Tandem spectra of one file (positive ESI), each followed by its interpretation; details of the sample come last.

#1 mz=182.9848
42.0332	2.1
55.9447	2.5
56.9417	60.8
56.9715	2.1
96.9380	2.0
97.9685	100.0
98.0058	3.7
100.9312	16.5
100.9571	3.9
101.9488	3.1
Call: Likely iron adduct ion: FeC5H7N2O2+. Retention 597 s.

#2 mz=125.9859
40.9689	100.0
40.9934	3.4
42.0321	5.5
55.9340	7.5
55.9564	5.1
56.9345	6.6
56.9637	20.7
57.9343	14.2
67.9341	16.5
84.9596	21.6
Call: Reads as inorganic or metal-containing ion. Retention 600 s.

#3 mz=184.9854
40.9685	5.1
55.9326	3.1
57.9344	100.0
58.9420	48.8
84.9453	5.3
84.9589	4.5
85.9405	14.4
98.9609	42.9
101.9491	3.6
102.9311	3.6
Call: Reads as inorganic or metal-containing ion. Retention 596 s.

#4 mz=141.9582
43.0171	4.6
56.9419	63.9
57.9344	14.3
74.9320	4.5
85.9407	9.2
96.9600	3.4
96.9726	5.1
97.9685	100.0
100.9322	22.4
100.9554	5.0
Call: Reads as inorganic or metal-containing ion. Retention 596 s.

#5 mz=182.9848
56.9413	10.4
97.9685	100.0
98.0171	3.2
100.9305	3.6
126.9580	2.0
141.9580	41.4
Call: Reads as inorganic or metal-containing ion. Retention 599 s.

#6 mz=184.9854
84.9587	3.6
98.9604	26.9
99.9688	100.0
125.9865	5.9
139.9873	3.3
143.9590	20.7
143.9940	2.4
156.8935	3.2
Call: Reads as inorganic or metal-containing ion. Retention 598 s.

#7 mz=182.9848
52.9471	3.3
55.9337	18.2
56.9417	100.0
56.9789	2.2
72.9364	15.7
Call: Reads as inorganic or metal-containing ion. Retention 597 s.

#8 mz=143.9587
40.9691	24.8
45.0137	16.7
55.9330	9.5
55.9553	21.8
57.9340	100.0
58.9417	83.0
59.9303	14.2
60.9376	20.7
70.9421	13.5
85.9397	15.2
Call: Reads as inorganic or metal-containing ion. Retention 597 s.

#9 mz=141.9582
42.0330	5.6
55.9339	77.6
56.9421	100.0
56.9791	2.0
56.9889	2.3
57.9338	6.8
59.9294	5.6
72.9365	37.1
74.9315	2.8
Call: Reads as inorganic or metal-containing ion. Retention 597 s.

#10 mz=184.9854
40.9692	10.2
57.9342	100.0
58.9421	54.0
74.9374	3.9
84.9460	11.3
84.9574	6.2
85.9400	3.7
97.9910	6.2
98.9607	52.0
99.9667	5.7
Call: Reads as inorganic or metal-containing ion. Retention 598 s.

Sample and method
Source: Thapsia garganica
Preparation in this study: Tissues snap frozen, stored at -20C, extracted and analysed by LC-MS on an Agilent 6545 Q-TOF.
Project: Thapsia Chemical Defense
